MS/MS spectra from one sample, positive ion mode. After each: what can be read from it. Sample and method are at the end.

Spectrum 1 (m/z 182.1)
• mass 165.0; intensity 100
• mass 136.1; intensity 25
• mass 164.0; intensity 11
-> Best ion formula, uncertain: C9H12NO3+. A better scan would help confirm this. Retention time: 653 s. Energy setting: 35.

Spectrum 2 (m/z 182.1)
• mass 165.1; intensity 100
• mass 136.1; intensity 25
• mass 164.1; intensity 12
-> Best ion formula, uncertain: C9H12NO3+. A better scan would help confirm this. Retention time: 654 s. Energy setting: 35.

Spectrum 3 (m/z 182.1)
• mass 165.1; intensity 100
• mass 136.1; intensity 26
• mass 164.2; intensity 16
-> Best ion formula, uncertain: C9H12NO3+. A better scan would help confirm this. Confidence 0.83. Retention time: 656 s. Energy setting: 35.

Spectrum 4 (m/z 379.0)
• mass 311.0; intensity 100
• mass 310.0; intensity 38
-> Reads as inorganic or metal-containing ion. A better scan would help confirm this. Confidence 0.78. Retention time: 657 s. Energy setting: 35.

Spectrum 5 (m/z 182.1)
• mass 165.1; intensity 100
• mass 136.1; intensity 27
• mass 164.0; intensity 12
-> Best ion formula, uncertain: C9H12NO3+. A better scan would help confirm this. Retention time: 658 s. Energy setting: 35.

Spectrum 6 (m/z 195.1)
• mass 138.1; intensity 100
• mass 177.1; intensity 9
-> Best ion formula, uncertain: C8H11N4O2+. A better scan would help confirm this. Retention time: 658 s. Energy setting: 35.

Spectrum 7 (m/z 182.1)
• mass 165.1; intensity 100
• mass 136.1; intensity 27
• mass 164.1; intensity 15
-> Best ion formula, uncertain: C9H12NO3+. A better scan would help confirm this. Retention time: 660 s. Energy setting: 35.

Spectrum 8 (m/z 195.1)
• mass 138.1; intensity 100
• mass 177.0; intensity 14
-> Best ion formula, uncertain: C8H11N4O2+. Confidence 0.88. Retention time: 660 s. Energy setting: 35.

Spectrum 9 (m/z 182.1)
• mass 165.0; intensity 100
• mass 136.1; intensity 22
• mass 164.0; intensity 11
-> Best ion formula, uncertain: C9H12NO3+. A better scan would help confirm this. Retention time: 661 s. Energy setting: 35.

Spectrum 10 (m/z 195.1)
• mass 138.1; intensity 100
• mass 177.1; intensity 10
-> Best ion formula, uncertain: C8H11N4O2+. A better scan would help confirm this. Retention time: 662 s. Energy setting: 35.

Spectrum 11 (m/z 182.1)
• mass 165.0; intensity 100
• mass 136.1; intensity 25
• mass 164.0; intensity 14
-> Best ion formula, uncertain: C9H12NO3+. A better scan would help confirm this. Retention time: 663 s. Energy setting: 35.

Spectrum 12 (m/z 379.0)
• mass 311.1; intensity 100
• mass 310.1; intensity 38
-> Reads as inorganic or metal-containing ion. A better scan would help confirm this. Confidence 0.78. Retention time: 664 s. Energy setting: 35.

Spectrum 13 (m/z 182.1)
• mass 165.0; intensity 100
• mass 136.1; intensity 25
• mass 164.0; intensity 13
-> Composition C9H12NO3+; not identified further. A better scan would help confirm this. Retention time: 665 s. Energy setting: 35.

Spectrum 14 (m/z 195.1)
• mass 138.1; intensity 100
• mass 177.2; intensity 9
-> Best ion formula, uncertain: C8H11N4O2+. A better scan would help confirm this. Retention time: 665 s. Energy setting: 35.

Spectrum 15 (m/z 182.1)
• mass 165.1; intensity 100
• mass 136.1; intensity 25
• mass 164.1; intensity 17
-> Composition C9H12NO3+; not identified further. A better scan would help confirm this. Retention time: 666 s. Energy setting: 35.

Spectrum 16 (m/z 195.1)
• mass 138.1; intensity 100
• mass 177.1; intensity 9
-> Best ion formula, uncertain: C8H11N4O2+. Confidence 0.64. Retention time: 667 s. Energy setting: 35.

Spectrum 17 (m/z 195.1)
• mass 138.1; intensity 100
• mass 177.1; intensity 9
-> Best ion formula, uncertain: C8H11N4O2+. A better scan would help confirm this. Confidence 0.87. Retention time: 668 s. Energy setting: 35.

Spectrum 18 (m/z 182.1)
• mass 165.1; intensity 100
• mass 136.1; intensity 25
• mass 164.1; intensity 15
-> Composition C9H12NO3+; not identified further. A better scan would help confirm this. Retention time: 670 s. Energy setting: 35.

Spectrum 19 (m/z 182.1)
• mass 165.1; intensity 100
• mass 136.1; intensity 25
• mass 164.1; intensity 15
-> Composition C9H12NO3+; not identified further. A better scan would help confirm this. Retention time: 672 s. Energy setting: 35.

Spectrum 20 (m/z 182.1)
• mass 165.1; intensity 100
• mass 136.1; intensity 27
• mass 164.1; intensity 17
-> Composition C9H12NO3+; not identified further. A better scan would help confirm this. Retention time: 673 s. Energy setting: 35.

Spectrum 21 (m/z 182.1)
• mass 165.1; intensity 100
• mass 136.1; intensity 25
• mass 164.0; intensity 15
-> Composition C9H12NO3+; not identified further. A better scan would help confirm this. Retention time: 675 s. Energy setting: 35.

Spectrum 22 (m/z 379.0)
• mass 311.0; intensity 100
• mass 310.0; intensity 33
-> Reads as inorganic or metal-containing ion. A better scan would help confirm this. Confidence 0.78. Retention time: 676 s. Energy setting: 35.

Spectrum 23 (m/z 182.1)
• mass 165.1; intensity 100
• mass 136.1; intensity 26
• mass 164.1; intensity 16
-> Best ion formula, uncertain: C9H12NO3+. A better scan would help confirm this. Retention time: 676 s. Energy setting: 35.

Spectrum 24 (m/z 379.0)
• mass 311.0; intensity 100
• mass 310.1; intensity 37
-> Reads as inorganic or metal-containing ion. A better scan would help confirm this. Confidence 0.78. Retention time: 677 s. Energy setting: 35.

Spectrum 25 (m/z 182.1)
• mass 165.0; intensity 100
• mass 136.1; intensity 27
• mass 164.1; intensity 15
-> Best ion formula, uncertain: C9H12NO3+. Retention time: 678 s. Energy setting: 35.

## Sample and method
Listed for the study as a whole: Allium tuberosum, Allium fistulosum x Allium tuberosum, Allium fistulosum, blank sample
Mass spectrometer: LTQ-FT (Thermo Fisher Scientific)
Sample: cultivar: Nissatonegi; organism: Allium fistulosum; tissue: leaf
Project: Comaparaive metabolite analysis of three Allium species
